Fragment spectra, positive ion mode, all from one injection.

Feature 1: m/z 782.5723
strong (>30%): 184.0741 [C5H15NO4P+] 782.5625
medium (5-30%): 599.4973 723.4961 [C41H72O8P+ (C3H9N lost)] 778.9085 779.3370 779.4068
weak (<5%): 125.0011 [C2H6O4P+] 155.0353 171.1150 204.1012 215.1416 223.0918 261.0560 264.2721 281.2664 283.2674 347.1141 356.2074 371.2976 419.0201 434.7365 453.9961 464.1092 494.1400 577.5192 598.4724 600.5074 613.9389 622.2957 633.8553 649.0167 664.2965 671.1429 695.1920 707.1363
ID: Probably PC 36:4, C44H80NO8P, as [M+H]+. Estimated probability 0.74. tR 333 s.

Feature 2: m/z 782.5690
strong (>30%): 184.0751 782.5676 [C42H82NNaO8P+ (precursor)]
medium (5-30%): 124.9999 146.9793 185.0786 599.5005
weak (<5%): 86.0971 [C5H12N+] 120.9692 146.9991 189.0909 214.0772 264.2717 285.0284 314.2940 369.0718 386.2768 474.7146 476.8064 508.7369 529.3152 548.3558 558.6663 564.7702 577.5153 593.6207 598.2305 600.5223 603.5555 638.3885 655.9681 723.4930 741.6359 757.5568 774.2598 779.5543 780.3515
ID: Ion formula probably C42H82NNaO8P+. Likely class: Glycerophospholipids. Estimated probability 0.66. tR 334 s.

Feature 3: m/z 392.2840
strong (>30%): 126.0230 [C2H8NO3S+] 392.2833 [C20H42NO4S+ (precursor)]
medium (5-30%): 81.0722 95.0881 135.0060 135.0995 263.0342 264.8770 267.2613 273.9258 313.2021 333.2627 335.0522 364.0821 372.8491 377.3249
ID: Likely Tau-C18:0, CCCCCCCCCCCCCCCCCC(=O)NCCS(=O)(=O)O or a close isomer (C20H41NO4S, [M+H]+). Likely class: Fatty Acyls. Estimated probability 0.71. tR 335 s.
Chance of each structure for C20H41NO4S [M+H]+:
  Tau-C18:0, CCCCCCCCCCCCCCCCCC(=O)NCCS(=O)(=O)O, p=0.71
  not listed, p=0.29

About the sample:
Species: Mus musculus
MS platform: Bruker impact HD (Q-TOF)
Study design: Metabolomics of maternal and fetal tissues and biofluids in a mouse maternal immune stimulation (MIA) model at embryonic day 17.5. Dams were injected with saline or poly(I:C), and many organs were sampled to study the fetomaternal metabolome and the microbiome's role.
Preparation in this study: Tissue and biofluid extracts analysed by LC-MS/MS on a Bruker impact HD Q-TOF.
Sample metadata: treatment: poly(I:C) (maternal immune stimulation); time: embryonic day 17.5; material: fetal brain
Title: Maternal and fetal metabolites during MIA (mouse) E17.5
Keywords: Microbiome, pregnancy, fetomaternal
MassIVE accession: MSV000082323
